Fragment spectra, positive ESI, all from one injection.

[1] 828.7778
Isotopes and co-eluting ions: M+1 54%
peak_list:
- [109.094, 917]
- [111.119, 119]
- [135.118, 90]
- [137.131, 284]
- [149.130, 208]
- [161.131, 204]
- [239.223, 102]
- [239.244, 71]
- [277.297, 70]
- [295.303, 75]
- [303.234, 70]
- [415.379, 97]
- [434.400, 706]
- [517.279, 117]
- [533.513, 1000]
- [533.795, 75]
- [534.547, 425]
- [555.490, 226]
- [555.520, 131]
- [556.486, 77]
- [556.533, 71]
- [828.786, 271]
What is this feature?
Fragments with one fitting formula: 135.118 C10H15+. Observed at 554 s. Collision energy 20.

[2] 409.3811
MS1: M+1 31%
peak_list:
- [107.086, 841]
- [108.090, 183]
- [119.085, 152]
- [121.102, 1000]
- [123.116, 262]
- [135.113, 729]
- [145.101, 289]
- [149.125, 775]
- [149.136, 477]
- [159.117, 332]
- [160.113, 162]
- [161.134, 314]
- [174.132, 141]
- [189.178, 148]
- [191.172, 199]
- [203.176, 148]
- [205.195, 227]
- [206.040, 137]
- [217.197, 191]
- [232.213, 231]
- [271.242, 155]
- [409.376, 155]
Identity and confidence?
Tentative composition C30H49+. Estimated probability 0.61. Observed at 554 s. Collision energy 20.
Peaks:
107.086: C8H11+
119.085: C9H11+
121.102: C9H13+
123.116: C9H15+
145.101: C11H13+
159.117: C12H15+
161.134: C12H17+
205.195: C15H25+
217.197: C16H25+ loss of C14H24
271.242: C20H31+ loss of C10H18

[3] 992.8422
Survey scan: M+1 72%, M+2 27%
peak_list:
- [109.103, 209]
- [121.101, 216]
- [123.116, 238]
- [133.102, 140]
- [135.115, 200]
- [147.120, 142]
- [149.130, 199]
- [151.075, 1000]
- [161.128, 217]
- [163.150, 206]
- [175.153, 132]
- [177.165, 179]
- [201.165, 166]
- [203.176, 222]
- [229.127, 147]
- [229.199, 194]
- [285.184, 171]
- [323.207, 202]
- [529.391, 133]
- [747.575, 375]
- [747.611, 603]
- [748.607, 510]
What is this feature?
Fragments with one fitting formula: 163.150 C12H19+. Observed at 555 s. Collision energy 20.

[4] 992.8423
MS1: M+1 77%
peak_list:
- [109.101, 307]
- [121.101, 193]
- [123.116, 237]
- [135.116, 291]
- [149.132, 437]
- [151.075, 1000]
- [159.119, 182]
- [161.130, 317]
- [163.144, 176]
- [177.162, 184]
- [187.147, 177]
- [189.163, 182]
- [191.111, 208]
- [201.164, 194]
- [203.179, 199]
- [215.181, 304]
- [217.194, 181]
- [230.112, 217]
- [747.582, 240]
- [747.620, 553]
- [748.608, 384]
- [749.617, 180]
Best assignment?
No confident match or formula. Observed at 556 s. Collision energy 20.

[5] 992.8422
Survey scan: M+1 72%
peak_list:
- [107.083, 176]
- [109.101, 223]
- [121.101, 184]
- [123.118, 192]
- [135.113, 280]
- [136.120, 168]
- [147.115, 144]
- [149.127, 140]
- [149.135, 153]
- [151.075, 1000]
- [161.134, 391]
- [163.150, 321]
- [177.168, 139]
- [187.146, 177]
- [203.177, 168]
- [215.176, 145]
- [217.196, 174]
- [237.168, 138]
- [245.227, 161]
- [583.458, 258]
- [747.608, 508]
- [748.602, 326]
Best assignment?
Fragments with one fitting formula: 149.127 C6H17N2O2+, 123.118 C9H15+. Observed at 556 s. Collision energy 20.

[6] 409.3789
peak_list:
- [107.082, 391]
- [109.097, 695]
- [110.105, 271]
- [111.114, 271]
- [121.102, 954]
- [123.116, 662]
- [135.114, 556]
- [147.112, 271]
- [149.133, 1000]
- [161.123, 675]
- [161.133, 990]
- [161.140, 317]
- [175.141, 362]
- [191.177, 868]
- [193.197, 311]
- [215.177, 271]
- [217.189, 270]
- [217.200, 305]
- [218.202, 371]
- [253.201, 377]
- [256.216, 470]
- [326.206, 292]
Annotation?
Tentative composition C30H49+. Much of the strong signal is not assigned to this ion. Observed at 556 s. Collision energy 20.

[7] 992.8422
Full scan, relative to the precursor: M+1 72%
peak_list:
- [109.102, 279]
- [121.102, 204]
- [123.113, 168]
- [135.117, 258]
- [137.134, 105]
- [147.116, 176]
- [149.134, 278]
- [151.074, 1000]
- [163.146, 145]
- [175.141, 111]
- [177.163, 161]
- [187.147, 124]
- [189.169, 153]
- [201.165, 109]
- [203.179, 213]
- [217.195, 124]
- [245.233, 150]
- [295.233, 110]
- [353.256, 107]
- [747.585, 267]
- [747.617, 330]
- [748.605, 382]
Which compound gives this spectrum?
Fragments with one fitting formula: 149.134 C11H17+, 137.134 C10H17+, 135.117 C10H15+, 121.102 C9H13+, 109.102 C8H13+. Observed at 557 s. Collision energy 20.

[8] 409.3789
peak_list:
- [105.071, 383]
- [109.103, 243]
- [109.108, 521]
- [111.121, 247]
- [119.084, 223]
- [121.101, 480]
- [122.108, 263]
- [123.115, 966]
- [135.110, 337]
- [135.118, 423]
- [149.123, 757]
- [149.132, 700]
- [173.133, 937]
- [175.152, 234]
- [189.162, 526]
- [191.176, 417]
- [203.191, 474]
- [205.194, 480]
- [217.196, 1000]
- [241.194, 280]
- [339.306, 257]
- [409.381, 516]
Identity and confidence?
Tentative composition C30H49+. Estimated probability 0.57. Observed at 557 s. Collision energy 20.
Peaks:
105.071: C8H9+
109.103: C8H13+
119.084: C9H11+
121.101: C9H13+
135.118: C10H15+
149.132: C11H17+
173.133: C13H17+
189.162: C14H21+
205.194: C15H25+
217.196: C16H25+ loss of C14H24
241.194: C18H25+ loss of C12H24
339.306: C25H39+ loss of C5H10
409.381: precursor

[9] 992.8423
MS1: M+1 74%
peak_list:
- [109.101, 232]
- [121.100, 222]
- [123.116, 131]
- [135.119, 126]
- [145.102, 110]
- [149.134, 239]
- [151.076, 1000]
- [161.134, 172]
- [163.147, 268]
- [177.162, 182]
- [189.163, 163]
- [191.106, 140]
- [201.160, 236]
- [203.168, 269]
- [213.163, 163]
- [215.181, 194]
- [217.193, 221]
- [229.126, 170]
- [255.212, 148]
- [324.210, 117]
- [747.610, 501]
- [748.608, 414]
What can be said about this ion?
No confident match or formula. Observed at 557 s. Collision energy 20.

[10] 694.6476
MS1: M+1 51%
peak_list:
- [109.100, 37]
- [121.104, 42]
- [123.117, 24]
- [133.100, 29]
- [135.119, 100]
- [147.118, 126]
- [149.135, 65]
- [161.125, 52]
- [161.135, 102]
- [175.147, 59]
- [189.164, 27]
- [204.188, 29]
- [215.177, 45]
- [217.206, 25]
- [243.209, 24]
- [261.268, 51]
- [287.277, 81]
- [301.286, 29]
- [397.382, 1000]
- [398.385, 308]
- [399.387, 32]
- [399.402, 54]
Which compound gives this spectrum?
Tentatively SE 29:1/18:2, CCCCCC=CCC=CCCCCCCCC(=O)OC1CCC2(C)C(=CCC3C2CCC2(C)C(C(C)CCC(CC)C(C)C)CCC32)C1 or a related isomer (C47H80O2, [M+NH4]+). Estimated probability 0.51. Observed at 557 s. Collision energy 20.
Candidates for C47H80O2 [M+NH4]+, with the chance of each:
SE 29:1/18:2, CCCCCC=CCC=CCCCCCCCC(=O)OC1CCC2(C)C(=CCC3C2CCC2(C)C(C(C)CCC(CC)C(C)C)CCC32)C1 0.51
other 0.49
Peaks:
147.118: C11H15+
175.147: C13H19+
397.382: C29H49+
399.402: C29H51+

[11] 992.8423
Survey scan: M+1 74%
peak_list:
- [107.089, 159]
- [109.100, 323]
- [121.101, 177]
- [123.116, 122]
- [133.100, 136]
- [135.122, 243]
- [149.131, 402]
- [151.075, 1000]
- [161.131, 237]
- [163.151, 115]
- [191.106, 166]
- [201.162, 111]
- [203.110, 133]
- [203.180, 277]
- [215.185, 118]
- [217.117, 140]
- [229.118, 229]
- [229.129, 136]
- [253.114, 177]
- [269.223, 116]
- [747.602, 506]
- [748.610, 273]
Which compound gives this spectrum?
Unassigned. Observed at 558 s. Collision energy 20.

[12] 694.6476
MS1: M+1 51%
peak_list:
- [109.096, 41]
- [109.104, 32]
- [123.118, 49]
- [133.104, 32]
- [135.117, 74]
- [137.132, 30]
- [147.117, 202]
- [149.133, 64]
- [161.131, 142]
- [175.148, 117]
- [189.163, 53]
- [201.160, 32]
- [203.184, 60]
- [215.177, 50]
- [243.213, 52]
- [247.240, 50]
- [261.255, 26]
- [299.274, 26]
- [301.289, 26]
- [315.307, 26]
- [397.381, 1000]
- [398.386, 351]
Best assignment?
Tentatively SE 29:1/18:2, CCCCCC=CCC=CCCCCCCCC(=O)OC1CCC2(C)C(=CCC3C2CCC2(C)C(C(C)CCC(CC)C(C)C)CCC32)C1 or a related isomer (C47H80O2, [M+NH4]+). Estimated probability 0.51. Observed at 558 s. Collision energy 20.
Candidates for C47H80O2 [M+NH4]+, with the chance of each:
SE 29:1/18:2, CCCCCC=CCC=CCCCCCCCC(=O)OC1CCC2(C)C(=CCC3C2CCC2(C)C(C(C)CCC(CC)C(C)C)CCC32)C1 0.51
other 0.49
Peaks:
123.118: C9H15+
135.117: C10H15+
147.117: C11H15+
149.133: C11H17+
175.148: C13H19+
189.163: C14H21+
243.213: C18H27+
247.240: C18H31+
397.381: C29H49+

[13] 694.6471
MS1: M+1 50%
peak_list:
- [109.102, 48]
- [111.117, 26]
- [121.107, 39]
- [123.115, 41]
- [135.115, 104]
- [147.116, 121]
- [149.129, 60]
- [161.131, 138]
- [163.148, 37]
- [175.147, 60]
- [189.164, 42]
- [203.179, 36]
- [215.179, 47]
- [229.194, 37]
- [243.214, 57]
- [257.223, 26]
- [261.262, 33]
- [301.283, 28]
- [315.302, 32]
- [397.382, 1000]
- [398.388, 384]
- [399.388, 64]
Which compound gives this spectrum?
Tentatively SE 29:1/18:2, CCCCCC=CCC=CCCCCCCCC(=O)OC1CCC2(C)C(=CCC3C2CCC2(C)C(C(C)CCC(CC)C(C)C)CCC32)C1 or a related isomer (C47H80O2, [M+NH4]+). Estimated probability 0.51. Observed at 559 s. Collision energy 20.
Candidates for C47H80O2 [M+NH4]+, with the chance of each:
SE 29:1/18:2, CCCCCC=CCC=CCCCCCCCC(=O)OC1CCC2(C)C(=CCC3C2CCC2(C)C(C(C)CCC(CC)C(C)C)CCC32)C1 0.51
other 0.49
Peaks:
109.102: C8H13+
123.115: C9H15+
147.116: C11H15+
161.131: C12H17+
175.147: C13H19+
189.164: C14H21+
215.179: C16H23+
397.382: C29H49+

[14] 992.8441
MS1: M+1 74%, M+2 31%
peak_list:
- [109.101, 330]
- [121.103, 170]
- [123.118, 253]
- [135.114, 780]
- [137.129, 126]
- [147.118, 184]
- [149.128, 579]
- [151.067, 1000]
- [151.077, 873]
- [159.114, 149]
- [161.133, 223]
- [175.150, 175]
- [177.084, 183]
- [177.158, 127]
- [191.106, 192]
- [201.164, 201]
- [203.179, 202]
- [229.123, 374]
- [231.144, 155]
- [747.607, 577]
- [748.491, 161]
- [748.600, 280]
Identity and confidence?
Fragments with one fitting formula: 123.118 C9H15+, 121.103 C9H13+. Observed at 560 s. Collision energy 20.

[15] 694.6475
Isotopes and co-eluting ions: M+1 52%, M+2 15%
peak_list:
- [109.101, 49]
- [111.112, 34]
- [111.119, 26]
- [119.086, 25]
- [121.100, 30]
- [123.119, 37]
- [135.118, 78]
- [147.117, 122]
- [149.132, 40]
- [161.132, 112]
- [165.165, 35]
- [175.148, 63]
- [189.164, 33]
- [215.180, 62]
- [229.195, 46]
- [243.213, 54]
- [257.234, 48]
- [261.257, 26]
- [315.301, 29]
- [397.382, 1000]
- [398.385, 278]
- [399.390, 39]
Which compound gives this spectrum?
Tentatively SE 29:1/18:2, CCCCCC=CCC=CCCCCCCCC(=O)OC1CCC2(C)C(=CCC3C2CCC2(C)C(C(C)CCC(CC)C(C)C)CCC32)C1 or a related isomer (C47H80O2, [M+NH4]+). Estimated probability 0.51. Observed at 560 s. Collision energy 20.
Candidates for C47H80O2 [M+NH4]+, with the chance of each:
SE 29:1/18:2, CCCCCC=CCC=CCCCCCCCC(=O)OC1CCC2(C)C(=CCC3C2CCC2(C)C(C(C)CCC(CC)C(C)C)CCC32)C1 0.51
other 0.49
Peaks:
109.101: C8H13+
135.118: C10H15+
147.117: C11H15+
149.132: C11H17+
161.132: C12H17+
175.148: C13H19+
215.180: C16H23+
229.195: C17H25+
243.213: C18H27+
397.382: C29H49+

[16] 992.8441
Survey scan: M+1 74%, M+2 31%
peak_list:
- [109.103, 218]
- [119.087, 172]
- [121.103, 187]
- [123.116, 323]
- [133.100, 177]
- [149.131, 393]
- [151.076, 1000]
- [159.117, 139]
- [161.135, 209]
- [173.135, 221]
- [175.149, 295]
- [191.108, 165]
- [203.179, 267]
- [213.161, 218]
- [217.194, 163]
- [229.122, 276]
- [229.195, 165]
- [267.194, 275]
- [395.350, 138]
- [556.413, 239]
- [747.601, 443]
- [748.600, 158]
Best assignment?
Fragments with one fitting formula: 159.117 C12H15+, 109.103 C8H13+. Observed at 561 s. Collision energy 20.

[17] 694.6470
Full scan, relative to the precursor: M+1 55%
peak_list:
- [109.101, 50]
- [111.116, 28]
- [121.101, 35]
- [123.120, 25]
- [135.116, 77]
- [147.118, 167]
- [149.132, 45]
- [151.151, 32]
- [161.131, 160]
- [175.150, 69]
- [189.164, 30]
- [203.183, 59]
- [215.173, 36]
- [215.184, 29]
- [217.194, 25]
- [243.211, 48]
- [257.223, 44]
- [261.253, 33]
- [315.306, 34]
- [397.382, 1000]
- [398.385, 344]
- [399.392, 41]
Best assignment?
Tentatively SE 29:1/18:2, CCCCCC=CCC=CCCCCCCCC(=O)OC1CCC2(C)C(=CCC3C2CCC2(C)C(C(C)CCC(CC)C(C)C)CCC32)C1 or a related isomer (C47H80O2, [M+NH4]+). Estimated probability 0.51. Observed at 561 s. Collision energy 20.
Candidates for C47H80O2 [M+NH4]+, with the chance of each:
SE 29:1/18:2, CCCCCC=CCC=CCCCCCCCC(=O)OC1CCC2(C)C(=CCC3C2CCC2(C)C(C(C)CCC(CC)C(C)C)CCC32)C1 0.51
other 0.49
Peaks:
109.101: C8H13+
135.116: C10H15+
147.118: C11H15+
149.132: C11H17+
161.131: C12H17+
175.150: C13H19+
243.211: C18H27+
397.382: C29H49+

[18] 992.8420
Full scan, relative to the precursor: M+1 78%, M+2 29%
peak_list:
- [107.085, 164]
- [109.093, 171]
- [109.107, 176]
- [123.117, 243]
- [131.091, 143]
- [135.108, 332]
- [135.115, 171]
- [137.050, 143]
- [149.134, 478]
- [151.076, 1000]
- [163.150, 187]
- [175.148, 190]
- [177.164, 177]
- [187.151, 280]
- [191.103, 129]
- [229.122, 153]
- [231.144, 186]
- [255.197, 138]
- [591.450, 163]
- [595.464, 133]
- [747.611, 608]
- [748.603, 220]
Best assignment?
Fragments with one fitting formula: 123.117 C9H15+. Observed at 561 s. Collision energy 20.

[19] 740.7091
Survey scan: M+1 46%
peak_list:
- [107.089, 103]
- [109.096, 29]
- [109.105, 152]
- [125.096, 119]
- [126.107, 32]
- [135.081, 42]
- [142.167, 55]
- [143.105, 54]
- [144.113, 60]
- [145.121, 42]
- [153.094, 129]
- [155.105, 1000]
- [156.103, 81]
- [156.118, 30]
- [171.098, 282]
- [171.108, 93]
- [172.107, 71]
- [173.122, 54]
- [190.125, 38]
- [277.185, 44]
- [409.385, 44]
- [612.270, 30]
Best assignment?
Tentative formulas, best first: C46H94NO5+, score 0.46. Observed at 562 s. Collision energy 20.

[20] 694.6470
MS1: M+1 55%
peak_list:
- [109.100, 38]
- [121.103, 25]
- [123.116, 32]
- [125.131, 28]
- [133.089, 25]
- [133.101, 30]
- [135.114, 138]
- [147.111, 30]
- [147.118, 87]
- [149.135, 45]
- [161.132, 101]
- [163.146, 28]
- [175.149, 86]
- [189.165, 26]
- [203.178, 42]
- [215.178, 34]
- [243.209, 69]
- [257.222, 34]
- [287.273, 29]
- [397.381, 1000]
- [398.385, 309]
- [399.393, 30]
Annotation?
Tentatively SE 29:1/18:2, CCCCCC=CCC=CCCCCCCCC(=O)OC1CCC2(C)C(=CCC3C2CCC2(C)C(C(C)CCC(CC)C(C)C)CCC32)C1 or a related isomer (C47H80O2, [M+NH4]+). Estimated probability 0.51. Observed at 562 s. Collision energy 20.
Candidates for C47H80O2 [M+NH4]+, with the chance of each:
SE 29:1/18:2, CCCCCC=CCC=CCCCCCCCC(=O)OC1CCC2(C)C(=CCC3C2CCC2(C)C(C(C)CCC(CC)C(C)C)CCC32)C1 0.51
other 0.49
Peaks:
147.118: C11H15+
161.132: C12H17+
175.149: C13H19+
203.178: C15H23+
243.209: C18H27+
397.381: C29H49+

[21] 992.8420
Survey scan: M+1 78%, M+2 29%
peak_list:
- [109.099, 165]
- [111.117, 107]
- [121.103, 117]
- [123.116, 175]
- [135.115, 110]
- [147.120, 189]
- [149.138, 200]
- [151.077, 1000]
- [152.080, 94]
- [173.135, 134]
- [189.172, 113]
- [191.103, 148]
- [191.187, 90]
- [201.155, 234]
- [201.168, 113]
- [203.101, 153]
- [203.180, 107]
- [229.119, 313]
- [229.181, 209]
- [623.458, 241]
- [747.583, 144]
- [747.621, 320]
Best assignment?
Fragments with one fitting formula: 149.138 C5H17N4O+, 121.103 C9H13+, 111.117 C8H15+. Observed at 562 s. Collision energy 20.

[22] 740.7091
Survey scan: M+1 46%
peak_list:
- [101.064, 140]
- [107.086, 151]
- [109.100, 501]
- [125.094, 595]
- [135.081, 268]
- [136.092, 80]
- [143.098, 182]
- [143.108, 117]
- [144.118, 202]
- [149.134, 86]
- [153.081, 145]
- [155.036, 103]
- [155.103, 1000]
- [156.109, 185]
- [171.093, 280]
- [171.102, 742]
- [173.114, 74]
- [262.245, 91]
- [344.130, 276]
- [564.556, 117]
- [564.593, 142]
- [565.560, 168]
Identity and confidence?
Fragments with one fitting formula: 149.134 C11H17+, 143.108 C8H15O2+. Observed at 562 s. Collision energy 20.

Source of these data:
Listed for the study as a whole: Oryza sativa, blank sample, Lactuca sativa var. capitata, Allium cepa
MS platform: Waters Xevo G2 Q-Tof
Sample metadata: tissue: calyx; organism: Fragaria x ananassa
Data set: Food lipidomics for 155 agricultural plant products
